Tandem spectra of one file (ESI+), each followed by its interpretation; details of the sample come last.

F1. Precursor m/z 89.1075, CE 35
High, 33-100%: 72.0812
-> Ion C4H13N2+, likely [M+H]+ of C4H12N2; structure open. A better scan would help confirm this. RT 562 s.
Assigned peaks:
72.0812 C4H10N+ (NH3 lost)
Structure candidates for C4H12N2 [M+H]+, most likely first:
Putrescine, NCCCCN (0.14)
1,1-Dimethylethylenediamine, CN(C)CCN (0.05)
N-Ethylethylenediamine, CCNCCN (0.04)
3-aminopropyl(methanidyl)azanium, [CH2-][NH2+]CCCN (0.03)
not listed (0.74)

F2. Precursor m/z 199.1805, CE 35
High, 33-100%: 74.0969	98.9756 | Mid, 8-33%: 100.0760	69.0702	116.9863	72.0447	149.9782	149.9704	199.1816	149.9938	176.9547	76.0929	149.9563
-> Tentative composition C11H23N2O+. A better scan would help confirm this. The spectrum may be mixed. RT 562 s.
Assigned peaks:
199.1816 C11H23N2O+ precursor
100.0760 C5H10NO+ (C6H13N lost)
74.0969 C4H12N+ (C7H11NO lost)
72.0447 C3H6NO+ (C8H17N lost)
69.0702 C5H9+ (C6H14N2O lost)

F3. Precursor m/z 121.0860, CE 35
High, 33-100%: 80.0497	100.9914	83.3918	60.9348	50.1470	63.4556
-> Tentative composition C5H13O3+. Much of the strong signal is not assigned to this ion. RT 563 s.

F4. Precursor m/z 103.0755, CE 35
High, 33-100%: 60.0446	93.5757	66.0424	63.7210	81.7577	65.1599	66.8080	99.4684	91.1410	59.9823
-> Tentative composition C5H11O2+. Much of the strong signal is not assigned to this ion. RT 563 s.

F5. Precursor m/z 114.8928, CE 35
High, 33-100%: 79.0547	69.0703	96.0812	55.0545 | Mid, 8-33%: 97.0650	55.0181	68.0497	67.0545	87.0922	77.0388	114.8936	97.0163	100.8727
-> No formula scored well. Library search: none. The spectrum may be mixed. RT 564 s.

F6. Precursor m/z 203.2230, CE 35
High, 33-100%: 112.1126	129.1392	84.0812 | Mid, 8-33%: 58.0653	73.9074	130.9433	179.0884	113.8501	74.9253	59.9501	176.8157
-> The ion is C10H27N4+. A better scan would help confirm this. Much of the strong signal is not assigned to this ion. RT 564 s.

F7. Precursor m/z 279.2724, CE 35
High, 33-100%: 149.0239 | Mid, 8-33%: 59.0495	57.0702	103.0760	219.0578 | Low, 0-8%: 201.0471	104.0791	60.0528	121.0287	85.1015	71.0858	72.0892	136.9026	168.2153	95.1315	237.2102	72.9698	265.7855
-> The ion is C15H36NO3+. What was isolated is the M+1 isotope of that ion. The spectrum may be mixed. RT 566 s.

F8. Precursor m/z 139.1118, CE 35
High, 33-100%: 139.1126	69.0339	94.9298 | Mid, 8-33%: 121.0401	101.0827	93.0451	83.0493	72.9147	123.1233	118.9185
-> The ion is C9H15O+. A better scan would help confirm this. RT 566 s.

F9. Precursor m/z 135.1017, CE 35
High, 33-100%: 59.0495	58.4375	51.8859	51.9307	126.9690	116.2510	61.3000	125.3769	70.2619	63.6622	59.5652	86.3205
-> Ion C6H15O3+, likely [M+H]+ of C6H14O3; structure open. Much of the strong signal is not assigned to this ion. RT 567 s.

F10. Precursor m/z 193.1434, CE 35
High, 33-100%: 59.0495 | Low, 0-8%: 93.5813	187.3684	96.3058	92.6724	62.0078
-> The ion is C9H21O4+. A better scan would help confirm this. RT 567 s.
Assigned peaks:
59.0495 C3H7O+ (C6H14O3 lost)

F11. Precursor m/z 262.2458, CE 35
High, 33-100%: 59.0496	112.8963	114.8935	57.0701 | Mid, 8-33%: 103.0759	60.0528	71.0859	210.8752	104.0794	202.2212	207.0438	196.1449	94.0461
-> The ion is C15H33O3+. What was isolated is the M+1 isotope of that ion. RT 567 s.

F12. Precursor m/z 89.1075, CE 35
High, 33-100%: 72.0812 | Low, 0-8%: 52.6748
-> Ion C4H13N2+, likely [M+H]+ of C4H12N2; structure open. A better scan would help confirm this. RT 567 s.
Assigned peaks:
72.0812 C4H10N+ (NH3 lost)
Structure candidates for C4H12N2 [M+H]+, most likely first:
Putrescine, NCCCCN (0.33)
1,1-Dimethylethylenediamine, CN(C)CCN (0.05)
not listed (0.62)

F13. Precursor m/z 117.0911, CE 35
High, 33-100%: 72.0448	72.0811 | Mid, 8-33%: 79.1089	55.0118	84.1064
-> Ion C6H13O2+, likely [M+H]+ of C6H12O2; structure open. Much of the strong signal is not assigned to this ion. RT 567 s.

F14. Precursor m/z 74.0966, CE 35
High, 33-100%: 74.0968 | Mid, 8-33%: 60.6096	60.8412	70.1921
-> The ion is C4H12N+. A better scan would help confirm this. RT 568 s.

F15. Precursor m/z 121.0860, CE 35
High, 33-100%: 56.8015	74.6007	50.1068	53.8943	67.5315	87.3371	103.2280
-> Tentative composition C5H13O3+. A better scan would help confirm this. Much of the strong signal is not assigned to this ion. RT 568 s.

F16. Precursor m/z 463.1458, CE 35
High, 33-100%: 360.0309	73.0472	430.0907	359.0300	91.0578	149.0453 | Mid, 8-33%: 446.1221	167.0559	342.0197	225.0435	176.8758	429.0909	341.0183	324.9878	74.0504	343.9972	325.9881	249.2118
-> Likely siloxane background ion. RT 569 s.

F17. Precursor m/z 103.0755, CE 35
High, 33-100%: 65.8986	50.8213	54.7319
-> The ion is C5H11O2+. A better scan would help confirm this. Much of the strong signal is not assigned to this ion. RT 569 s.

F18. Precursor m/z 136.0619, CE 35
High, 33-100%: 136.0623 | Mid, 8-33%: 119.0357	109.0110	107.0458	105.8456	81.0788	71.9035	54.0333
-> The ion is C5H6N5+. RT 571 s.

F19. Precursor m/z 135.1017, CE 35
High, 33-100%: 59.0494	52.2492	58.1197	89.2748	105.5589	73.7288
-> The ion is C6H15O3+. A better scan would help confirm this. Much of the strong signal is not assigned to this ion. RT 572 s.

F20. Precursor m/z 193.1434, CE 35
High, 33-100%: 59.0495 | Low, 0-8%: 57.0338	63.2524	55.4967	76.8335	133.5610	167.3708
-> Ion C9H21O4+, likely [M+H]+ of C9H20O4; structure open. RT 572 s.
Assigned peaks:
59.0495 C3H7O+ (C6H14O3 lost)
57.0338 C3H5O+ (C6H16O3 lost)
Structure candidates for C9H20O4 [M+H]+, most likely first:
2-[2-(2-hydroxypropoxy)propoxy]propan-1-ol, CC(O)COC(C)COC(C)CO (0.19)
1-[2-(2-hydroxypropoxy)propoxy]propan-2-ol, CC(O)COCC(C)OCC(C)O (0.10)
3-[3-(3-hydroxypropoxy)propoxy]propan-1-ol, OCCCOCCCOCCCO (0.07)
not listed (0.64)

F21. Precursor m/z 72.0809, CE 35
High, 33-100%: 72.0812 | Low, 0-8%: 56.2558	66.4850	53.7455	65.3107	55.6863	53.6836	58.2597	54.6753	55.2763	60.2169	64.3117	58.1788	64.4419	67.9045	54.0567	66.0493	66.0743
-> Tentative composition C4H10N+. RT 572 s.

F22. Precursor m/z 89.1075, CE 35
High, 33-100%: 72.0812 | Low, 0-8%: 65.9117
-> Ion C4H13N2+, likely [M+H]+ of C4H12N2; structure open. Class: Organonitrogen compounds. A better scan would help confirm this. RT 573 s.
Assigned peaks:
72.0812 C4H10N+ (NH3 lost)
Structure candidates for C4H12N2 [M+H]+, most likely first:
Putrescine, NCCCCN (0.30)
1,1-Dimethylethylenediamine, CN(C)CCN (0.04)
N-Ethylethylenediamine, CCNCCN (0.04)
not listed (0.62)

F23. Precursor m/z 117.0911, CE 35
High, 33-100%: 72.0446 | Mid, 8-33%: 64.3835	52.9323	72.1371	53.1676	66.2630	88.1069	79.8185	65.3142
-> Ion C6H13O2+, likely [M+H]+ of C6H12O2; structure open. Much of the strong signal is not assigned to this ion. RT 573 s.

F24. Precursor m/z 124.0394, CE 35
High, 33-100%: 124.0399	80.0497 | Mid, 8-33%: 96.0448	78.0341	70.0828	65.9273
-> Tentatively nicotinic acid, O=C(O)c1cccnc1 or a related isomer (C6H5NO2, [M+H]+). RT 573 s.
Assigned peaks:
124.0399 C6H6NO2+ precursor
96.0448 C5H6NO+ (CO lost)
80.0497 C5H6N+ (CO2 lost)
78.0341 C5H4N+ (CH2O2 lost)
Structure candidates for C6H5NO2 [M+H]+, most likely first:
nicotinic acid, O=C(O)c1cccnc1 (0.48)
Isonicotinic acid, O=C(O)c1ccncc1 (0.14)
not listed (0.38)

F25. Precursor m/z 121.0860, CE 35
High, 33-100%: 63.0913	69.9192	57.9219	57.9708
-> Ion C5H13O3+, likely [M+H]+ of C5H12O3; structure open. Much of the strong signal is not assigned to this ion. RT 574 s.

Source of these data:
Sample origin: Vibrio cholerae
Mass spectrometer: Thermo Fusion Orbitrap
Study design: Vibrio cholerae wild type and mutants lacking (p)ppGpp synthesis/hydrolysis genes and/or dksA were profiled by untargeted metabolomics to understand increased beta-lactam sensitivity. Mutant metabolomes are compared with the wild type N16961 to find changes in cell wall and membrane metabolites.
Method: hilic pos
Strain: N16961 background
Material: bacterial cells
Run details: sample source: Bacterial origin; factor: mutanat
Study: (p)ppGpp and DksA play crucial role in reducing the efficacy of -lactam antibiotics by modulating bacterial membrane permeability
